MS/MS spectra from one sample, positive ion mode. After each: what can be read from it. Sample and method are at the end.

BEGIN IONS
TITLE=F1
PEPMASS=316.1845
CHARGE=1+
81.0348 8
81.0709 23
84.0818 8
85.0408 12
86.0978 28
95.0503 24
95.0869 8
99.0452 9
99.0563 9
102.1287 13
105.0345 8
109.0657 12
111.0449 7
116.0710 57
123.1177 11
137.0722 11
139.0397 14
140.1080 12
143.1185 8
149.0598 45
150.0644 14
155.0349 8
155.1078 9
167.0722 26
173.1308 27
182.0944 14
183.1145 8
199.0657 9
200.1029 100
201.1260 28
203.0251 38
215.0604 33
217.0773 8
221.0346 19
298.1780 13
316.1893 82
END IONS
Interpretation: Fragments with one fitting formula: 143.1185 C7H15N2O+, 116.0710 C5H10NO2+. No formula scored well. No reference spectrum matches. Observed at 55 s.

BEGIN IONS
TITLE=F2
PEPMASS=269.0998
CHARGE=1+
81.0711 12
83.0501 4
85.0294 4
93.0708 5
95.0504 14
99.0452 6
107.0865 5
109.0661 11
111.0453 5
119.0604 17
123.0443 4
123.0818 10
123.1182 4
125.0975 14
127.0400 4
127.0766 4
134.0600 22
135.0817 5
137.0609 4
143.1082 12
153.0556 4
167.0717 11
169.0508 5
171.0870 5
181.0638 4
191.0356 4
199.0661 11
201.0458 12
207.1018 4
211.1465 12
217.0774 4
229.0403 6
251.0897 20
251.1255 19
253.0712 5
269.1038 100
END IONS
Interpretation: Mass differences fit H2O to 251.0897. Fragments with one fitting formula: 119.0604 C7H7N2+. No formula scored well. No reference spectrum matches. Observed at 56 s.

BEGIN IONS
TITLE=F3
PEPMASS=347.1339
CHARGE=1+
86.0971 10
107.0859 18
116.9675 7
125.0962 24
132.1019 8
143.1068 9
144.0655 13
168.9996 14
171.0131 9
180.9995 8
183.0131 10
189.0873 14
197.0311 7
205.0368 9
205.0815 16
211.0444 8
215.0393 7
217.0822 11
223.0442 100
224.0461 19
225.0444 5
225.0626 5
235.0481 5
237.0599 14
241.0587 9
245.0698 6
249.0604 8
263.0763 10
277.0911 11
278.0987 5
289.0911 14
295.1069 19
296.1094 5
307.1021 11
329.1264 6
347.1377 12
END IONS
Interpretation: Fragments with one fitting formula: 144.0655 C6H10NO3+, 143.1068 C8H15O2+, 132.1019 C6H14NO2+, 107.0859 C8H11+, 86.0971 C5H12N+. No formula scored well. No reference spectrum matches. Observed at 59 s.

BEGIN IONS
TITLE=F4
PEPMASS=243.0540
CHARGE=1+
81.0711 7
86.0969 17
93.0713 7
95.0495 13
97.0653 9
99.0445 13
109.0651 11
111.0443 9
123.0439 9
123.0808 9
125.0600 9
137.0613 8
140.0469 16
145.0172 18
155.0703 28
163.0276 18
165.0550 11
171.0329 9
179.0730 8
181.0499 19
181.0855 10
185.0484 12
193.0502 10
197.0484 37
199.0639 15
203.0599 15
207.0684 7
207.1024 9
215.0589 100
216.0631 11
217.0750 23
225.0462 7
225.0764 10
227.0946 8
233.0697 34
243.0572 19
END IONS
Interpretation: Mass differences fit CO to 215.0589, CO2 to 199.0639, CH2O2 to 197.0484. Fragments with one fitting formula: 155.0703 C8H11O3+, 125.0600 C7H9O2+, 123.0439 C7H7O2+, 111.0443 C6H7O2+, 109.0651 C7H9O+, 99.0445 C5H7O2+, 97.0653 C6H9O+, 95.0495 C6H7O+. No formula scored well. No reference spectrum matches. Observed at 73 s.

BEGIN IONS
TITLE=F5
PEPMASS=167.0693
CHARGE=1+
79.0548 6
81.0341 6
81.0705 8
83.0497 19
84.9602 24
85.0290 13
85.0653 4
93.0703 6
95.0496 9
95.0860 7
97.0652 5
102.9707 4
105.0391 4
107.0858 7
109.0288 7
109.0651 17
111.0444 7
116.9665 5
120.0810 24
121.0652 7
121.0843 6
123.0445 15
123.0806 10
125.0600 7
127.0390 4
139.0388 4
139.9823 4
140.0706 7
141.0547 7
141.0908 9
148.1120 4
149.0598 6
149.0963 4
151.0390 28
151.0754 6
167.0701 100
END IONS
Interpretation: Mass differences fit H2O to 149.0598, C2H2O to 125.0600, CH2O2 to 121.0652, C2H2O3 to 93.0703. Fragments with one fitting formula: 141.0547 C7H9O3+, 139.0388 C7H7O3+, 127.0390 C6H7O3+, 125.0600 C7H9O2+, 123.0445 C7H7O2+, 121.0652 C8H9O+, 111.0444 C6H7O2+, 109.0651 C7H9O+, 109.0288 C6H5O2+, 107.0858 C8H11+, 97.0652 C6H9O+, 95.0860 C7H11+, 95.0496 C6H7O+, 93.0703 C7H9+, 85.0653 C5H9O+, 85.0290 C4H5O2+, 83.0497 C5H7O+, 81.0705 C6H9+, 81.0341 C5H5O+, 79.0548 C6H7+. No formula scored well. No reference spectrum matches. Observed at 42 s.

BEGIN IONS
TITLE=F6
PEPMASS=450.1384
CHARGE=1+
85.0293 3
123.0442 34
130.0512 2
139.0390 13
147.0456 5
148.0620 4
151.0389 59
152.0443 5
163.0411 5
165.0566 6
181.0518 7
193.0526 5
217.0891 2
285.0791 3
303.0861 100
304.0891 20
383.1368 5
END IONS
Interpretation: Ion formula probably C21H24NO10+. Confidence 0.52. Observed at 89 s.
Peak formulas, by exact mass: 123.0442 = C7H7O2+; 139.0390 = C7H7O3+; 151.0389 = C8H7O3+; 303.0861 = C16H15O6+

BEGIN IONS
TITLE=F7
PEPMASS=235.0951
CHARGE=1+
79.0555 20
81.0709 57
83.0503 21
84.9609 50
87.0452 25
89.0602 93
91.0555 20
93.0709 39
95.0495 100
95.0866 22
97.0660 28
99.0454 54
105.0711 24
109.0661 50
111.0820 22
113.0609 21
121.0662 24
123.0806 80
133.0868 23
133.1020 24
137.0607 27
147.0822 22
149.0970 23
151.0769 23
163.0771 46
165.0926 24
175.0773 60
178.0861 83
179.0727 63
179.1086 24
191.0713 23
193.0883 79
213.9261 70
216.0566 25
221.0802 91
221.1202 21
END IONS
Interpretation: Ion formula probably C11H16NaO4+. This ion alone may not settle the call. Observed at 77 s.

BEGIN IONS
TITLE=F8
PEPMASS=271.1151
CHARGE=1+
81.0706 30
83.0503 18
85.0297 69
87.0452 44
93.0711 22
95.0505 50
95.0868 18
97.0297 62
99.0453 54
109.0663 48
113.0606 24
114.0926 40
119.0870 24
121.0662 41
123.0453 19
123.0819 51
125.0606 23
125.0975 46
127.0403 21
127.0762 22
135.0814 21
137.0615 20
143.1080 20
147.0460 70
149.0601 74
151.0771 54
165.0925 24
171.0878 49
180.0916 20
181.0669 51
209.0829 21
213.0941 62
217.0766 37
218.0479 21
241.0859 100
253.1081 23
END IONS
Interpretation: Fragments with one fitting formula: 171.0878 C6H11N4O2+, 81.0706 C6H9+. No formula scored well. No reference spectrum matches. Observed at 63 s.

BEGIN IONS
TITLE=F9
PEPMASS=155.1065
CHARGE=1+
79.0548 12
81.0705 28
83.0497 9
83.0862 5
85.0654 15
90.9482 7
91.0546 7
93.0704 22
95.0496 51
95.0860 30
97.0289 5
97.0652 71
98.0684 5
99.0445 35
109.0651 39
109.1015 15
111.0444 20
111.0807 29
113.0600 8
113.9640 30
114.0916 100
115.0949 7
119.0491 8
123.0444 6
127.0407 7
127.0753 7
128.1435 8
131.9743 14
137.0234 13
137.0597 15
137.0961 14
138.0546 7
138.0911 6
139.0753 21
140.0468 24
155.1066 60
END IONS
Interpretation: Likely formula C9H14O2 ([M+H]+, ion C9H15O2+). Confidence 0.82. Observed at 66 s.
Peak formulas, by exact mass: 79.0548 = C6H7+; 81.0705 = C6H9+; 83.0497 = C5H7O+; 83.0862 = C6H11+; 85.0654 = C5H9O+; 91.0546 = C7H7+; 93.0704 = C7H9+; 95.0496 = C6H7O+; 95.0860 = C7H11+; 97.0289 = C5H5O2+; 97.0652 = C6H9O+; 99.0445 = C5H7O2+; 109.0651 = C7H9O+; 109.1015 = C8H13+; 111.0444 = C6H7O2+; 111.0807 = C7H11O+; 113.0600 = C6H9O2+; 127.0753 = C7H11O2+; 137.0961 = C9H13O+; 139.0753 = C8H11O2+; 155.1066 = C9H15O2+ (precursor)

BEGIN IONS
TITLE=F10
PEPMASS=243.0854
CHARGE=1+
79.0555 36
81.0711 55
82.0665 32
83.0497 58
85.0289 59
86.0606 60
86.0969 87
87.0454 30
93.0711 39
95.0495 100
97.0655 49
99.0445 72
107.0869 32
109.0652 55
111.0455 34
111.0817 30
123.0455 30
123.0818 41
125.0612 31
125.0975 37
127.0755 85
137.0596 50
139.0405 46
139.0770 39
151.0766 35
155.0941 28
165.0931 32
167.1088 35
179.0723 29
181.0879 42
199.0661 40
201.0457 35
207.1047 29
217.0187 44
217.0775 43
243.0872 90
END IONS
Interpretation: Fragments with one fitting formula: 127.0755 C7H11O2+, 109.0652 C7H9O+, 99.0445 C5H7O2+, 97.0655 C6H9O+, 95.0495 C6H7O+, 86.0606 C4H8NO+, 85.0289 C4H5O2+, 83.0497 C5H7O+. No formula scored well. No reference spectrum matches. Observed at 41 s.

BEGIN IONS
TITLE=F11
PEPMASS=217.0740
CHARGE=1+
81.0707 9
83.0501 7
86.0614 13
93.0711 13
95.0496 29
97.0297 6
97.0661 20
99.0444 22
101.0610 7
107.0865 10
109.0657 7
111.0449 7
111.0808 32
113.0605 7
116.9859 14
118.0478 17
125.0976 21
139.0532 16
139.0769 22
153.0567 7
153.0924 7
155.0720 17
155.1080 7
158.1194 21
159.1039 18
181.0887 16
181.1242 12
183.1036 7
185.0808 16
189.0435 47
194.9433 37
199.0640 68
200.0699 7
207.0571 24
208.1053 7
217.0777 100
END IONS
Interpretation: Mass differences fit H2O to 199.0640, C2H4 to 189.0435. Fragments with one fitting formula: 111.0808 C7H11O+, 99.0444 C5H7O2+, 95.0496 C6H7O+. No formula scored well. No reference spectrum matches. Observed at 60 s.

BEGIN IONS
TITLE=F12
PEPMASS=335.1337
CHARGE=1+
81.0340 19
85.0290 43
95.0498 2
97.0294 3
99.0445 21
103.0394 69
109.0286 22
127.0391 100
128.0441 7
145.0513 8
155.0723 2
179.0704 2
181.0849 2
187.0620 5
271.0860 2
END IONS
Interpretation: Likely formula C14H22O9 ([M+H]+, ion C14H23O9+). Confidence 0.76. Observed at 72 s.
Peak formulas, by exact mass: 81.0340 = C5H5O+; 85.0290 = C4H5O2+; 99.0445 = C5H7O2+; 103.0394 = C4H7O3+; 109.0286 = C6H5O2+; 127.0391 = C6H7O3+

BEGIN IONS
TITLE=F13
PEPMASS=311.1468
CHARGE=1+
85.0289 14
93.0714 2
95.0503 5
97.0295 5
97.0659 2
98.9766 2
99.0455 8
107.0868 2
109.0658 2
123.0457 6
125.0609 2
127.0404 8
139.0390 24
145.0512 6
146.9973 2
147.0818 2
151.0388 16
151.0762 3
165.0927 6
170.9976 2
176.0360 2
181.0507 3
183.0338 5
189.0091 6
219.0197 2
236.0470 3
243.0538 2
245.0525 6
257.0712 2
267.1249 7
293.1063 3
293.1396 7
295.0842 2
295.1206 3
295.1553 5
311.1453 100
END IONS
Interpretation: Ion formula probably C14H24NaO6+. Observed at 92 s.

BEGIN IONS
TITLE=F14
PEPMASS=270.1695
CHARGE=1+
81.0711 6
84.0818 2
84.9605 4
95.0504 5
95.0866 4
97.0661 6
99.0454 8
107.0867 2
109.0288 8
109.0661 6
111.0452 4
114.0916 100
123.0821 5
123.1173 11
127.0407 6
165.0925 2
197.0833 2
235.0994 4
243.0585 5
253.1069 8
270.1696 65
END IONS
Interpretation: Likely formula C14H23NO4 ([M+H]+, ion C14H24NO4+). Confidence 0.82. Observed at 70 s.
Peak formulas, by exact mass: 95.0866 = C7H11+; 109.0288 = C6H5O2+; 114.0916 = C6H12NO+; 123.1173 = C9H15+; 270.1696 = C14H24NO4+ (precursor)

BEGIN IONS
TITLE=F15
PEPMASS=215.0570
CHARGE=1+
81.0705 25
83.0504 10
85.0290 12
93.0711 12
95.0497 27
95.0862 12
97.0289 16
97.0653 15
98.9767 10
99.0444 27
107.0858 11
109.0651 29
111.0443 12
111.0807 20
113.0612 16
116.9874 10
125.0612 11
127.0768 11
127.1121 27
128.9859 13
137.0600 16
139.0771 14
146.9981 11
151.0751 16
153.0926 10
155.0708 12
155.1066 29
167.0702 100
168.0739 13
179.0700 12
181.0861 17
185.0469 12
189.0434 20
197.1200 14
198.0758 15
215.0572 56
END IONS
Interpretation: Mass differences fit CH2O to 185.0469. Fragments with one fitting formula: 155.0708 C8H11O3+, 111.0807 C7H11O+, 111.0443 C6H7O2+, 109.0651 C7H9O+, 107.0858 C8H11+, 99.0444 C5H7O2+, 97.0653 C6H9O+, 97.0289 C5H5O2+, 95.0862 C7H11+, 95.0497 C6H7O+, 85.0290 C4H5O2+, 81.0705 C6H9+. No formula scored well. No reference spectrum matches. Observed at 50 s.

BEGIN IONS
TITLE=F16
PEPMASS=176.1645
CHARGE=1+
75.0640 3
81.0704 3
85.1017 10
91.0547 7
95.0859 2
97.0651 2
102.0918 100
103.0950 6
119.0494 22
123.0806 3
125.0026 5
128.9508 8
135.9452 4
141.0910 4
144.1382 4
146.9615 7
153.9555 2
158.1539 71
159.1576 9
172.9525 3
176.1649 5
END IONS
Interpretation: Likely formula C9H21NO2 ([M+H]+, ion C9H22NO2+). Confidence 0.84. Observed at 80 s.
Peak formulas, by exact mass: 85.1017 = C6H13+; 102.0918 = C5H12NO+; 158.1539 = C9H20NO+; 176.1649 = C9H22NO2+ (precursor)

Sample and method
Source given for the study: environmental samples
MS platform: Q Exactive
Preparation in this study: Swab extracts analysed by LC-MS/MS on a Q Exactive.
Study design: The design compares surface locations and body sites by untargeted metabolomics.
Area: Driver
Material: car surface swab
Title: MS Human habitat Group 3
Keywords: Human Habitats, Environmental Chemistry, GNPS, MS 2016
